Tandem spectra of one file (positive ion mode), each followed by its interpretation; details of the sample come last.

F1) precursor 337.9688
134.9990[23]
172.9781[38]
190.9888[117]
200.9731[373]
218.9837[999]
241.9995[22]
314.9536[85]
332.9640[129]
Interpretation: Reads as inorganic or metal-containing ion. (p = 0.80). Eluted at 32 s.

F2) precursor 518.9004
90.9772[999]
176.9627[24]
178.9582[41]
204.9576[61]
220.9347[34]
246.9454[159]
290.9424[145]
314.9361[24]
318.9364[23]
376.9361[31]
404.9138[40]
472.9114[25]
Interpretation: Reads as inorganic or metal-containing ion. (p = 0.80). Eluted at 34 s.

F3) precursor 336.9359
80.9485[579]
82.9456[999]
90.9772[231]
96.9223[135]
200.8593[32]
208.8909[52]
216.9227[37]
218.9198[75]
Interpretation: Reads as inorganic or metal-containing ion. (p = 0.80). Eluted at 35 s.

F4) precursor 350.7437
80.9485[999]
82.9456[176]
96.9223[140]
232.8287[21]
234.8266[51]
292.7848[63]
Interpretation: Reads as inorganic or metal-containing ion. (p = 0.80). Eluted at 38 s.

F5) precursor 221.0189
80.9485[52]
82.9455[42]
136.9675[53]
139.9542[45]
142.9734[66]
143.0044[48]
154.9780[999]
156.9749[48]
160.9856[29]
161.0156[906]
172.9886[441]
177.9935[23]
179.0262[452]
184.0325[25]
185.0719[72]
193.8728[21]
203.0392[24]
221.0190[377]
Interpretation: Tentative composition C5H11NaO6P+. This ion alone may not settle the call. Much of the strong signal is not assigned to this ion. Eluted at 40 s.

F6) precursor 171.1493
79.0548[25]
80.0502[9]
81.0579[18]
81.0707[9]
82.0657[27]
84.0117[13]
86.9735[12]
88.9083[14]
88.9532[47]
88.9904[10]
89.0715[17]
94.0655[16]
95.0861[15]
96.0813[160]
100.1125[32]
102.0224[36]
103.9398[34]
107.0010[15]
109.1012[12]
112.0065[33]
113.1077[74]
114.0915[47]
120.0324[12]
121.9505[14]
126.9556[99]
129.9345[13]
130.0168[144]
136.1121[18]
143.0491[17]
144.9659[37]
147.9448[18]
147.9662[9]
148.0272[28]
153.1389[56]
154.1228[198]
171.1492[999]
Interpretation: C9H19N2O+; most likely C9H18N2O as [M+H]+. No structure assigned. (p = 0.83). Eluted at 48 s.
Annotated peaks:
  171.1492 C9H19N2O+ precursor
  154.1228 C9H16NO+ (loss of NH3)
  153.1389 C9H17N2+ (loss of H2O)
  136.1121 C9H14N+ (loss of H2O + NH3)
  114.0915 C6H12NO+ (loss of C3H7N)
  113.1077 C6H13N2+ (loss of C3H6O)
  109.1012 C8H13+ (loss of CH6N2O)
  100.1125 C6H14N+ (loss of C3H5NO)
  96.0813 C6H10N+ (loss of C3H9NO)
  95.0861 C7H11+ (loss of C2H8N2O)
  94.0655 C6H8N+ (loss of C3H11NO)
  89.0715 C3H9N2O+ (loss of C6H10)
  82.0657 C5H8N+ (loss of C4H11NO)
  81.0707 C6H9+ (loss of C3H10N2O)
  80.0502 C5H6N+ (loss of C4H13NO)
  79.0548 C6H7+ (loss of C3H12N2O)

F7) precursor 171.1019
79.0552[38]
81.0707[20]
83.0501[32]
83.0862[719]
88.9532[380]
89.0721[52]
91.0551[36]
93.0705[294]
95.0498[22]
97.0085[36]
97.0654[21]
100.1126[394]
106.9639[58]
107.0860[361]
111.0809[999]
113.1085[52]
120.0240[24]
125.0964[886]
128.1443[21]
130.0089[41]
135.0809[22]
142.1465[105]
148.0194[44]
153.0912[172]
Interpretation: C9H15O3+; most likely C9H14O3 as [M+H]+. No structure assigned. Likely class: Lactones. (p = 0.89). Eluted at 203 s.
Annotated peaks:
  153.0912 C9H13O2+ (loss of H2O)
  125.0964 C8H13O+ (loss of CH2O2)
  111.0809 C7H11O+ (loss of C2H4O2)
  107.0860 C8H11+ (loss of CH2O2 + H2O)
  93.0705 C7H9+ (loss of C2H6O3)
  83.0862 C6H11+ (loss of C3H4O3)

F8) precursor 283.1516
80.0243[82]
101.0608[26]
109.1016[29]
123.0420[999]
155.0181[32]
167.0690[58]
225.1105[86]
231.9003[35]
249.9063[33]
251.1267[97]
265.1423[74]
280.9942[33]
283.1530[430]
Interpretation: Composition C13H24NaO5+; not identified further. This scan alone may not settle the call. (p = 0.91). Eluted at 204 s.
Annotated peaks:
  283.1530 C13H24NaO5+ precursor
  265.1423 C13H22NaO4+ (loss of H2O)
  251.1267 C12H20NaO4+ (loss of CH4O)
  225.1105 C10H18NaO4+ (loss of C3H6O)
  167.0690 C7H12NaO3+ (loss of C6H12O2)
  123.0420 C5H8NaO2+ (loss of C8H16O3)

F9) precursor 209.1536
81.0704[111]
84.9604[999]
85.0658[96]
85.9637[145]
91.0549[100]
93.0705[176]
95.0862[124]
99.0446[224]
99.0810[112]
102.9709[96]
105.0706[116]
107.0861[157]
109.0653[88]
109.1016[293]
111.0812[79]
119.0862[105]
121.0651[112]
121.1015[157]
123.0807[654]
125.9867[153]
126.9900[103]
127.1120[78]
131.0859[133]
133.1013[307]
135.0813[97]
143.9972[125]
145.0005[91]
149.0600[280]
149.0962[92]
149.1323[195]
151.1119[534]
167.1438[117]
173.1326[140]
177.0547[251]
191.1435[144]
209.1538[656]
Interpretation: C13H21O2+; most likely C13H20O2 as [M+H]+. No structure assigned. (p = 0.78). Eluted at 209 s.
Chance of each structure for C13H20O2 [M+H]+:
  10% CC(=O)C=CC12OC1(C)CCCC2(C)C
  6% CC(=O)C=CC1C(C)=CC(O)CC1(C)C
  84% something else
Annotated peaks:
  209.1538 C13H21O2+ precursor
  191.1435 C13H19O+ (loss of H2O)
  173.1326 C13H17+ (loss of 2 H2O)
  167.1438 C11H19O+ (loss of C2H2O)
  151.1119 C10H15O+ (loss of C3H6O)
  149.1323 C11H17+ (loss of C2H4O2)
  149.0962 C10H13O+ (loss of C3H8O)
  135.0813 C9H11O+ (loss of C4H10O)
  133.1013 C10H13+ (loss of C3H8O2)
  131.0859 C10H11+ (loss of C3H10O2)
  127.1120 C8H15O+ (loss of C5H6O)
  123.0807 C8H11O+ (loss of C5H10O)
  121.1015 C9H13+ (loss of C4H8O2)
  121.0651 C8H9O+ (loss of C5H12O)
  119.0862 C9H11+ (loss of C4H10O2)
  111.0812 C7H11O+ (loss of C6H10O)
  109.1016 C8H13+ (loss of C5H8O2)
  109.0653 C7H9O+ (loss of C6H12O)
  107.0861 C8H11+ (loss of C5H10O2)
  105.0706 C8H9+ (loss of C5H12O2)
  99.0810 C6H11O+ (loss of C7H10O)
  99.0446 C5H7O2+ (loss of C8H14)
  95.0862 C7H11+ (loss of C6H10O2)
  93.0705 C7H9+ (loss of C6H12O2)
  91.0549 C7H7+ (loss of C6H14O2)
  85.0658 C5H9O+ (loss of C8H12O)
  81.0704 C6H9+ (loss of C7H12O2)

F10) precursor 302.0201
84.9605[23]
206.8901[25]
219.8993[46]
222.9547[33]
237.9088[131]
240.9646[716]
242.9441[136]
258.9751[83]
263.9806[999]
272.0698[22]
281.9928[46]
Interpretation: Reads as inorganic or metal-containing ion. (p = 0.80). Eluted at 210 s.

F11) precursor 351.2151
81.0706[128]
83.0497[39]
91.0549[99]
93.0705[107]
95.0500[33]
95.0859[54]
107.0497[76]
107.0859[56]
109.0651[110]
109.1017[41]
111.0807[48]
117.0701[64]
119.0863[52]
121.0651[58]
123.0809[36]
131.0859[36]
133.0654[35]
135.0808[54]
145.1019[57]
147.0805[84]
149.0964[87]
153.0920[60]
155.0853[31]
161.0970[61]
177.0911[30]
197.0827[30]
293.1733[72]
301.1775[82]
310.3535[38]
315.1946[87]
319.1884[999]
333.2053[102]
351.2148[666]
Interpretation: Mass differences fit H2O to 333.2053. By mass alone: 153.0920 C9H13O2+, 145.1019 C11H13+, 135.0808 C9H11O+, 121.0651 C8H9O+, 119.0863 C9H11+, 117.0701 C9H9+, 109.0651 C7H9O+, 107.0859 C8H11+, 107.0497 C7H7O+, 95.0859 C7H11+, 93.0705 C7H9+, 91.0549 C7H7+, 81.0706 C6H9+. Ranked ion formulas (unconfirmed): C18H32NaO5+ 0.33. Eluted at 265 s.

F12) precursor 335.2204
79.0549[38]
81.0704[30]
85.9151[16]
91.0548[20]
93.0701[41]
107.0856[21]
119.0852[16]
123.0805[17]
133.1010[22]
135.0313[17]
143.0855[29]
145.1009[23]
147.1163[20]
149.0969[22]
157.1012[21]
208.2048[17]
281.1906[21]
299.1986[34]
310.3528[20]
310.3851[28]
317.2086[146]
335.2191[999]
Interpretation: Tentative composition C18H32NaO4+. (p = 0.56). Eluted at 266 s.
Annotated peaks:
  335.2191 C18H32NaO4+ precursor
  317.2086 C18H30NaO3+ (loss of H2O)
  157.1012 C12H13+ (loss of C6H19NaO4)
  149.0969 C10H13O+ (loss of C8H19NaO3)
  145.1009 C11H13+ (loss of C7H19NaO4)
  143.0855 C11H11+ (loss of C7H21NaO4)
  133.1010 C10H13+
  123.0805 C8H11O+
  119.0852 C9H11+
  107.0856 C8H11+
  93.0701 C7H9+
  91.0548 C7H7+
  81.0704 C6H9+
  79.0549 C6H7+

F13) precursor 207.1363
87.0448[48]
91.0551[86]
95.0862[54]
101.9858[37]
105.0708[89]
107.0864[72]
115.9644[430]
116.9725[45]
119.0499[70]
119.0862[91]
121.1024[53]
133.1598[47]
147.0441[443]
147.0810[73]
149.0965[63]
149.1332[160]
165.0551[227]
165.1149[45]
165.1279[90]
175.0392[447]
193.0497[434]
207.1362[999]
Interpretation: By mass alone: 165.1279 C11H17O+, 149.0965 C10H13O+, 95.0862 C7H11+, 87.0448 C4H7O2+. Eluted at 270 s.

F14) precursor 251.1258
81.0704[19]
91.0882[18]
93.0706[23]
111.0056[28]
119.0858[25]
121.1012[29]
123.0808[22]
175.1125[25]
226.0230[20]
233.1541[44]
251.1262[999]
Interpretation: Tentative composition C12H20NaO4+. This ion alone may not settle the call. (p = 0.87). Eluted at 275 s.
Annotated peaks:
  251.1262 C12H20NaO4+ precursor
  175.1125 C12H15O+ (loss of H5NaO3)
  123.0808 C8H11O+ (loss of C4H9NaO3)
  121.1012 C9H13+ (loss of C3H7NaO4)
  119.0858 C9H11+ (loss of C3H9NaO4)
  111.0056 C3H4NaO3+ (loss of C9H16O)
  93.0706 C7H9+ (loss of C5H11NaO4)
  81.0704 C6H9+ (loss of C6H11NaO4)

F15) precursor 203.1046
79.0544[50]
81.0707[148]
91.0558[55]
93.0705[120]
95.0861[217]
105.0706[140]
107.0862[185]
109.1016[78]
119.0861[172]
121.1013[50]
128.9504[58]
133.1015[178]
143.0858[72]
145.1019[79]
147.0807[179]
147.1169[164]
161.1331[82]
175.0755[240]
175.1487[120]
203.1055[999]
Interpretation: Tentative composition C11H16NaO2+. The call may need more than this one scan. (p = 0.76). Eluted at 281 s.
Annotated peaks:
  203.1055 C11H16NaO2+ precursor
  147.0807 C10H11O+ (loss of CH5NaO)
  145.1019 C11H13+ (loss of H3NaO2)
  143.0858 C11H11+ (loss of H5NaO2)
  133.1015 C10H13+ (loss of CH3NaO2)
  121.1013 C9H13+ (loss of C2H3NaO2)
  119.0861 C9H11+ (loss of C2H5NaO2)
  109.1016 C8H13+ (loss of C3H3NaO2)
  107.0862 C8H11+ (loss of C3H5NaO2)
  105.0706 C8H9+ (loss of C3H7NaO2)
  95.0861 C7H11+ (loss of C4H5NaO2)
  93.0705 C7H9+ (loss of C4H7NaO2)
  81.0707 C6H9+ (loss of C5H7NaO2)
  79.0544 C6H7+ (loss of C5H9NaO2)

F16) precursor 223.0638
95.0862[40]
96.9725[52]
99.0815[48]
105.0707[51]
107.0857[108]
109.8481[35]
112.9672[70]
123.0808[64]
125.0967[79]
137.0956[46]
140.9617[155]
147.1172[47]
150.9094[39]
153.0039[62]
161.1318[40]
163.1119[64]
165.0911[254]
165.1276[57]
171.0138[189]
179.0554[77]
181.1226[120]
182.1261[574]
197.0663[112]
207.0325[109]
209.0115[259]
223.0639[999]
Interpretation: By mass alone: 125.0967 C8H13O+, 107.0857 C8H11+, 105.0707 C8H9+, 99.0815 C6H11O+, 95.0862 C7H11+. Eluted at 284 s.

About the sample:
Source: Stachytarpheta cayennensis
Instrument: Q Exactive
Material: plant
Method: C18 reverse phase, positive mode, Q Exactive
Latitude and longitude as deposited: 21.64 N, 158.07 W
Extract: methanol-water (4:1)
Title: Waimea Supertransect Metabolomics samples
